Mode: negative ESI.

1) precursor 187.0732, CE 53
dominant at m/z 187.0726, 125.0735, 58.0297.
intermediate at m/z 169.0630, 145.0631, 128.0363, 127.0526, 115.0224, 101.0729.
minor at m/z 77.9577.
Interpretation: Precursor loses H2O to 169.0630, C2H2O to 145.0631, C2H4O2 to 127.0526. Retention time: 5.4 min.

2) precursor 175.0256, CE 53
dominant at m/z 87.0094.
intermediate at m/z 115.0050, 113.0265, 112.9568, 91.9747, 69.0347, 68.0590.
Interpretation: Possibly a dimer of the ion at 87.0094. Precursor loses C2H4O2 to 115.0050. Retention time: 5.4 min.

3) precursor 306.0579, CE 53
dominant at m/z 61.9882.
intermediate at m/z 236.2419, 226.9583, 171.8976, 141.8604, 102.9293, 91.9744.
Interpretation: Formula candidates: C7H17NO10P- 0.11. Retention time: 5.4 min.

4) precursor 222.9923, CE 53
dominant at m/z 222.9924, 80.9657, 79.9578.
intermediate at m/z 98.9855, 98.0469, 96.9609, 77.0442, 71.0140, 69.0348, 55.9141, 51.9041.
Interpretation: Reads as inorganic or metal-containing ion. Retention time: 5.4 min.

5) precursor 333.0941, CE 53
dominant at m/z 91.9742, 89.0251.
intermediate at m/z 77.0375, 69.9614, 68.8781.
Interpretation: Best ion formula, uncertain: C12H17N2O9-. This scan alone may not settle the call. Retention time: 5.4 min.

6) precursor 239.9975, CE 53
dominant at m/z 239.9986 [C9H6NO5S- (precursor)], 160.0417 [C9H6NO2-], 159.0337 [C9H5NO2-•].
intermediate at m/z 131.0391, 91.9740.
minor at m/z 160.8199, 132.0471, 52.9313.
Interpretation: Best ion formula, uncertain: C9H6NO5S-. Retention time: 5.4 min.

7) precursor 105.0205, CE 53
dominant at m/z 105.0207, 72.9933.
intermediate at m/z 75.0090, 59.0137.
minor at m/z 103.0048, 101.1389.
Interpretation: Unknown. Retention time: 5.5 min.

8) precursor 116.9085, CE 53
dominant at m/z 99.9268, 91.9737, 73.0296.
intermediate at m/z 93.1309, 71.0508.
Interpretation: No annotation. The spectrum may be mixed. Retention time: 5.5 min.

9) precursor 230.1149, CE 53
dominant at m/z 230.1147 [C9H16N3O4- (precursor)], 187.1096 [C8H15N2O3-], 148.0415 [C8H6NO2-], 145.0999.
intermediate at m/z 143.1201 [C7H15N2O-], 73.9941.
Interpretation: Best ion formula, uncertain: C9H16N3O4-. Retention time: 5.5 min.

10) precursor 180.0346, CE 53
dominant at m/z 180.0347 [C5H10NO4S- (precursor)], 79.9577.
intermediate at m/z 168.1626, 106.9819 [C2H3O3S-], 91.9779, 91.9730, 80.9656 [HO3S-].
minor at m/z 161.0758.
Interpretation: C5H10NO4S-; most likely C5H11NO4S as [M-H]-. No structure assigned. Retention time: 5.5 min.
Ranked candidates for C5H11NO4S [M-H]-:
  2-(propanoylamino)ethanesulfonic acid, CCC(=O)NCCS(=O)(=O)O (0.05)
  Acamprosate, CC(=O)NCCCS(=O)(=O)O (0.05)
  none of these (0.90)

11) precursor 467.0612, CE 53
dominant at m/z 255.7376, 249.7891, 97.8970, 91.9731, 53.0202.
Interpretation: Reads as inorganic or metal-containing ion. Retention time: 5.5 min.

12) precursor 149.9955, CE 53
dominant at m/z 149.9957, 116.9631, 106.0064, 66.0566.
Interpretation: Reads as inorganic or metal-containing ion. This scan alone may not settle the call. Retention time: 5.5 min.

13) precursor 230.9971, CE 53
dominant at m/z 230.9974 [C8H7O6S- (precursor)], 151.0413 [C8H7O3-], 107.0516 [C7H7O-].
intermediate at m/z 135.1467, 127.1681, 58.0296.
Interpretation: C8H7O6S-; most likely C8H8O6S as [M-H]-. No structure assigned. This scan alone may not settle the call. Retention time: 5.5 min.

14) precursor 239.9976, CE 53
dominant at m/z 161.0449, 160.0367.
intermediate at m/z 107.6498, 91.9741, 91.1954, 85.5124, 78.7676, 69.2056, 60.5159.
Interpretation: Best ion formula, uncertain: C9H6NO5S-. This scan alone may not settle the call. Much of the strong signal is not assigned to this ion. Retention time: 5.5 min.

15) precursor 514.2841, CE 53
dominant at m/z 514.2831 [C26H44NO7S- (precursor)], 79.9577.
intermediate at m/z 486.1830, 425.8114, 197.8803, 197.1873, 172.9576, 168.8295, 103.0521, 91.9776, 91.9730, 80.9658 [HO3S-].
Interpretation: C26H44NO7S-; most likely C26H45NO7S as [M-H]-. No structure assigned. Retention time: 5.6 min.
Ranked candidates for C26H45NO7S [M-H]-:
  CC(CCC(=O)NCCS(=O)(=O)O)C1CCC2C3(O)CCC4CC(O)CCC4(C)C3CC(O)C12C (0.09)
  taurohyocholic acid, CC(CCC(=O)NCCS(=O)(=O)O)C1CCC2C3C(O)C(O)C4CC(O)CCC4(C)C3CCC12C (0.03)
  none of these (0.88)

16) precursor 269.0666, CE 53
dominant at m/z 93.0355 [C6H5O-].
intermediate at m/z 229.8325, 157.8298, 91.9750, 85.0297 [C4H5O2-], 59.0137 [C2H3O2-], 52.9265.
Interpretation: Best ion formula, uncertain: C12H13O7-. Retention time: 5.6 min.
Ranked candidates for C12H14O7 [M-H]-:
  Phenyl glucuronide, O=C(O)C1OC(Oc2ccccc2)C(O)C(O)C1O (0.11)
  O=C(Oc1ccccc1)C1OC(O)C(O)C(O)C1O (0.07)
  O=C(O)c1ccc(OC2OC(CO)C(O)C2O)cc1 (0.05)
  none of these (0.77)

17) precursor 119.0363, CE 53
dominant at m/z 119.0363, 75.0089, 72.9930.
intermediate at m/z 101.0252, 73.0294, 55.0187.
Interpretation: Precursor loses H2O to 101.0252. Retention time: 5.6 min.

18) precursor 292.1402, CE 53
dominant at m/z 172.0983 [C8H14NO3-], 110.0993, 91.9749, 88.9527, 59.0136 [C2H3O2-], 53.0065.
Interpretation: Best ion formula, uncertain: C12H22NO7-. This scan alone may not settle the call. Retention time: 5.6 min.

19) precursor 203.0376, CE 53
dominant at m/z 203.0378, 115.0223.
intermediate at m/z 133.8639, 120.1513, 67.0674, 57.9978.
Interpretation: Formula candidates: C8H11O4S- 0.50. If right, neutral C8H12O4S, [M-H]-. Retention time: 5.7 min.

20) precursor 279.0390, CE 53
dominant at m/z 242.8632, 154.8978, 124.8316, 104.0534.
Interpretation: Reads as inorganic or metal-containing ion. Retention time: 5.7 min.

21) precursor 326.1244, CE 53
dominant at m/z 282.1343, 225.7477, 206.0829 [C11H12NO3-], 158.0992, 144.0831 [C10H10N-], 118.0675 [C8H8N-], 116.0519 [C8H6N-], 91.0476, 59.0138 [C2H3O2-].
Interpretation: Best ion formula, uncertain: C15H20NO7-. This scan alone may not settle the call. Retention time: 5.7 min.

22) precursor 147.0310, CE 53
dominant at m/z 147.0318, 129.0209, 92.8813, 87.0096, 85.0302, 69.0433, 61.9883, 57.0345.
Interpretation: The ion is C5H7O5-. Retention time: 5.7 min.

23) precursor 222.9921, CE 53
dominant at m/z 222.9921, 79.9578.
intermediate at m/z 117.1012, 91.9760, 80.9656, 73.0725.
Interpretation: Reads as inorganic or metal-containing ion. Retention time: 5.8 min.

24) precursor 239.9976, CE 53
dominant at m/z 160.0415 [C9H6NO2-], 159.0336 [C9H5NO2-•].
intermediate at m/z 239.9978 [C9H6NO5S- (precursor)], 132.0465 [C8H6NO-], 131.0389 [C8H5NO-•].
minor at m/z 104.0516, 79.9578.
Interpretation: Best ion formula, uncertain: C9H6NO5S-. Retention time: 5.8 min.

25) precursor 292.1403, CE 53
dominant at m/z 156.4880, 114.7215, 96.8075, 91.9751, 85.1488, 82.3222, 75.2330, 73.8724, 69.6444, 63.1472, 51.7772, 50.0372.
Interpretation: Best ion formula, uncertain: C12H22NO7-. This scan alone may not settle the call. Much of the strong signal is not assigned to this ion. Retention time: 5.8 min.

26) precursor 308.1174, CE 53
dominant at m/z 308.1170 [C12H22NO6S- (precursor)], 79.9577.
intermediate at m/z 220.0656 [C8H14NO4S-], 124.0092, 91.9740, 80.9657 [HO3S-], 78.9734.
Interpretation: Best ion formula, uncertain: C12H22NO6S-. Retention time: 5.8 min.

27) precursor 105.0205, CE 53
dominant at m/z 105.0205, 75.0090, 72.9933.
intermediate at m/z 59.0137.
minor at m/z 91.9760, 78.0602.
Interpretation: No confident match or formula. Retention time: 5.9 min.

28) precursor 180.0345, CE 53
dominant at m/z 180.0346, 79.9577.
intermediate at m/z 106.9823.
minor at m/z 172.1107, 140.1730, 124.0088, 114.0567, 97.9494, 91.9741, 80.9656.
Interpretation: Reads as inorganic or metal-containing ion. Retention time: 5.9 min.

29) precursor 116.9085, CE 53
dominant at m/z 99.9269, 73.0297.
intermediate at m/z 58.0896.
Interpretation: Reads as inorganic or metal-containing ion. This scan alone may not settle the call. The spectrum may be mixed. Retention time: 5.9 min.

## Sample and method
Organism or sample type: Rattus norvegicus
Instrument: Thermo Q Exactive Orbitrap
Time: 3 weeks treatment
Material: serum
Dose: 15 mg/kg/day
Treatment: fluoxetine
Health: control (group housed)
This injection: group: Control
Dataset: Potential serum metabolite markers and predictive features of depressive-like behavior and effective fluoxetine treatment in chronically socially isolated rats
